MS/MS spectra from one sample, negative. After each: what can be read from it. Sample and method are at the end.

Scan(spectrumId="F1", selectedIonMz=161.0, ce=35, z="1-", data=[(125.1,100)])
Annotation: Ion formula probably C6H3Cl2O-. Possibly formed in the source. tR 2908 s.

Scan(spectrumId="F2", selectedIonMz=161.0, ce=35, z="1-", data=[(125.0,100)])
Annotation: Composition C6H3Cl2O-; not identified further. Possibly formed in the source. tR 2940 s.

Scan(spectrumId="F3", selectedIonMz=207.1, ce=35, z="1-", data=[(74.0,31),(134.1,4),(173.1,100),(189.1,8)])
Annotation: Ion formula probably C10H11N2OS-. Possibly formed in the source. Confidence 0.83. tR 2941 s.

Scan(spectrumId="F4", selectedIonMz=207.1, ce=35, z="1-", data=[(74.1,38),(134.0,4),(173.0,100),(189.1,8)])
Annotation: Ion formula probably C10H11N2OS-. Possibly formed in the source. tR 2937 s.

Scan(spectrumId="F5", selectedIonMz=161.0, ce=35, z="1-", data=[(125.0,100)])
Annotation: Ion formula probably C6H3Cl2O-. Possibly formed in the source. tR 2920 s.

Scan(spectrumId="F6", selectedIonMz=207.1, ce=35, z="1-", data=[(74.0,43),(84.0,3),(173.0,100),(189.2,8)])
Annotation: Ion formula probably C10H11N2OS-. Possibly formed in the source. tR 2932 s.

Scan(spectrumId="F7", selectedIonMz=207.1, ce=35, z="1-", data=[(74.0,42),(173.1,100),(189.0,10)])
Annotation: Ion formula probably C10H11N2OS-. Possibly formed in the source. tR 2934 s.

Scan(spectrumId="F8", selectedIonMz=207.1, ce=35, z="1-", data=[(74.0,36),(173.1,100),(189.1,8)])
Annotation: Ion formula probably C10H11N2OS-. Possibly formed in the source. tR 2907 s.

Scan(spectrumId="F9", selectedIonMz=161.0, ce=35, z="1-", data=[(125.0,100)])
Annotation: Ion formula probably C6H3Cl2O-. Possibly formed in the source. tR 2917 s.

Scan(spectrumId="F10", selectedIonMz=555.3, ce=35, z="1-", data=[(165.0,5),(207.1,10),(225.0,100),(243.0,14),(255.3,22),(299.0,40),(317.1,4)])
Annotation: Probably SQMG 16:0, C25H48O11S, as [M-H]-. Confidence 0.72. tR 2911 s.

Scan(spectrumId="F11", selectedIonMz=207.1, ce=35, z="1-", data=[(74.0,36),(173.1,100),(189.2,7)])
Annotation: Ion formula probably C10H11N2OS-. Possibly formed in the source. tR 2931 s.

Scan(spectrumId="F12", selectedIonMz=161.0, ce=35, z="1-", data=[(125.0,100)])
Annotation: Ion formula probably C6H3Cl2O-. Possibly formed in the source. tR 2919 s.

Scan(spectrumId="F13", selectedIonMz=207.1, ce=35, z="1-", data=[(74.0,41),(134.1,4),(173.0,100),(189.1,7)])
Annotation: Ion formula probably C10H11N2OS-. Possibly formed in the source. tR 2936 s.

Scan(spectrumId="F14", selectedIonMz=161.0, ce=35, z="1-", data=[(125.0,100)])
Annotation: Composition C6H3Cl2O-; not identified further. Possibly formed in the source. tR 2942 s.

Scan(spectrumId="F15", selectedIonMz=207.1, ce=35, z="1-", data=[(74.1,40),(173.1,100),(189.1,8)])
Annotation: Ion formula probably C10H11N2OS-. Possibly formed in the source. tR 2939 s.

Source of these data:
Listed for the study as a whole: Jatropha curcas, blank sample
MS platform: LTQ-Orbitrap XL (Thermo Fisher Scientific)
Sample metadata: organism: Jatropha curcas; dev stage: stage 1 (female flower-buds); tissue: fruit; isolate: KDRI2022_SE15_JC0001
Data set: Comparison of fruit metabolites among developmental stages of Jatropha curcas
